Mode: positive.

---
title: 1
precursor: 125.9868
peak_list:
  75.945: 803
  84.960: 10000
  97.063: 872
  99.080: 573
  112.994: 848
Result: Reads as inorganic or metal-containing ion. (p = 0.65). tR 2.6 min.

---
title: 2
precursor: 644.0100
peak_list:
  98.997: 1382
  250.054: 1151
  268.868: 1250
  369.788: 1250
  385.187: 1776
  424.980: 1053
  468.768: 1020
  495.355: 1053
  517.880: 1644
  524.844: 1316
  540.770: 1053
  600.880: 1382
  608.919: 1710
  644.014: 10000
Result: Reads as inorganic or metal-containing ion. (p = 0.65). tR 1.9 min.

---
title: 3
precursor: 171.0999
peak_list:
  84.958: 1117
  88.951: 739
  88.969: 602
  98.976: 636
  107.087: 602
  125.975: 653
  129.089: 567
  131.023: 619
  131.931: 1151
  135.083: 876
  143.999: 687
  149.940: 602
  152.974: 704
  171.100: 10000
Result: Best ion formula, uncertain: C7H16NaO3+. Another ion of the same compound would help confirm this. tR 2.5 min.

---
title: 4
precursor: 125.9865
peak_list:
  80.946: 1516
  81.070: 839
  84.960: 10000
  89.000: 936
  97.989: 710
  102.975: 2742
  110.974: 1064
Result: Reads as inorganic or metal-containing ion. This scan alone may not settle the call. (p = 0.78). tR 2.0 min.

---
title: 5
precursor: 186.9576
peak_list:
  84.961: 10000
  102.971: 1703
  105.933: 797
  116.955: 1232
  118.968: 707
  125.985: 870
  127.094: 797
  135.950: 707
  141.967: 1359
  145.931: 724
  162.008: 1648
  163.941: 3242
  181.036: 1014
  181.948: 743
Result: Reads as inorganic or metal-containing ion. (p = 0.65). tR 1.7 min.

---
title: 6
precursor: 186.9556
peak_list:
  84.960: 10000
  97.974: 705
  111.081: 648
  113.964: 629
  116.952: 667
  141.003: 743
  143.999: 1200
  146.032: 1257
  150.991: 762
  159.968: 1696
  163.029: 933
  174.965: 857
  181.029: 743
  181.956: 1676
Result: No confident match or formula. tR 1.9 min.

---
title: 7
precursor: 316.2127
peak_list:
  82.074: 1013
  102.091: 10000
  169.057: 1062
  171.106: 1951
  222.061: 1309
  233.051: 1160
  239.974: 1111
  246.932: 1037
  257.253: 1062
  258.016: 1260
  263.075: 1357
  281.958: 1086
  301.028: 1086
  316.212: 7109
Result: Best ion formula, uncertain: C16H30NO5+. This scan alone may not settle the call. tR 2.7 min.

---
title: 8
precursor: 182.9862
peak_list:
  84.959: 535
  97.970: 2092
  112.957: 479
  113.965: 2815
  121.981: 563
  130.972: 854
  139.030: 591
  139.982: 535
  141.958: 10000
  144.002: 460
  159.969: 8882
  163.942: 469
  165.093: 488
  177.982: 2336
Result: Reads as inorganic or metal-containing ion. (p = 0.80). tR 1.6 min.

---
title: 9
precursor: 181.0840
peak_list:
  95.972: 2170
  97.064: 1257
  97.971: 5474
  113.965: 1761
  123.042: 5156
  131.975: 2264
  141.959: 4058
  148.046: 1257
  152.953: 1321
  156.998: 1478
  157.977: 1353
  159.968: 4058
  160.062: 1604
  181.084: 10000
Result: Reads as inorganic or metal-containing ion. This scan alone may not settle the call. (p = 0.78). tR 2.2 min.

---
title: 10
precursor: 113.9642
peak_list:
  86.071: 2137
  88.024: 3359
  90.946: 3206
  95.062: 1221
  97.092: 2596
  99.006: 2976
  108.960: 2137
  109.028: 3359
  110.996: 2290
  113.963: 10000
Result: Reads as inorganic or metal-containing ion. This scan alone may not settle the call. (p = 0.64). tR 2.2 min.

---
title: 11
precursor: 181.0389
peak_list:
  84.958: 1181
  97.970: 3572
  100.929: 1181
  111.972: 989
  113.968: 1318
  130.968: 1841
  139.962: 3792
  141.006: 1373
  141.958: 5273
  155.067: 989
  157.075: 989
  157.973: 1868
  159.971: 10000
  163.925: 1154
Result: Reads as inorganic or metal-containing ion. (p = 0.80). tR 1.7 min.

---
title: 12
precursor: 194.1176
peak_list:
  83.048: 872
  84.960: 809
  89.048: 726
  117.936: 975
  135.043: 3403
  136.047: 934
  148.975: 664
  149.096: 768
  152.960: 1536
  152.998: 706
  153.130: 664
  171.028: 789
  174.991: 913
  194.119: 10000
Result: Best ion formula, uncertain: C11H16NO2+. tR 2.1 min.

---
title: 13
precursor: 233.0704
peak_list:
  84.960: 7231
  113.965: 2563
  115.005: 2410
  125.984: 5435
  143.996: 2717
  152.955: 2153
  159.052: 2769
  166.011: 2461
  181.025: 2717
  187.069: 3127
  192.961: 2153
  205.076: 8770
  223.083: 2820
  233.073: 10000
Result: Mass differences fit CO to 205.076. tR 2.6 min.

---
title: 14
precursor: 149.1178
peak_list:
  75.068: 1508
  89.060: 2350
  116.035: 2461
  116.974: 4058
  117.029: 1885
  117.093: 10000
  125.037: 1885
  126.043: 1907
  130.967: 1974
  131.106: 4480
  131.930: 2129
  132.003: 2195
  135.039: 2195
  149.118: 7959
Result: Best ion formula, uncertain: C7H17O3+. This scan alone may not settle the call. Much of the strong signal is not assigned to this ion. tR 2.6 min.

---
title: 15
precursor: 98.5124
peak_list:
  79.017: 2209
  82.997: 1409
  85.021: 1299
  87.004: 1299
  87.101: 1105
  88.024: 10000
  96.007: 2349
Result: Unassigned. tR 1.8 min.

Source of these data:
Instrument: maXis 4G
Run type: blank
Study: Nobel twin study blood plasma
Keywords: blood, serum, twins, NAFLD, Cirrhosis
Accession: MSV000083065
